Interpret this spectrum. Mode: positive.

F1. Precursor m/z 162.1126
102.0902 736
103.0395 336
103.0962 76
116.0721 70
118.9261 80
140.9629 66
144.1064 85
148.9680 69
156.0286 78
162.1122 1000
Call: Likely formula C7H16NO3 ([M]+, ion C7H16NO3+). A better scan would help confirm this. tR 17 s.
Peak formulas, by exact mass: 162.1122 = precursor; 103.0395 = C4H7O3+ loss of C3H9N; 102.0902 = C5H12NO+ loss of C2H4O2
Ranked candidates for C7H16NO3 [M]+: CC(=O)OC(O)C[N+](C)(C)C (in silico), p=0.12; Carnitine, C[N+](C)(C)CC(O)CC(=O)O, p=0.10; (2-hydroxy-3-methoxy-3-oxopropyl)-trimethylazanium, COC(=O)C(O)C[N+](C)(C)C, p=0.06; other, p=0.72

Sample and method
Species: Homo sapiens
Mass spectrometer: maXis
Preparation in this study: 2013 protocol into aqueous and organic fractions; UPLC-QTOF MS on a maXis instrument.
Sample metadata: material: gastrointestinal mucosal biopsy or stool; method: aqueous extract, maXis
Dataset: Human dataset
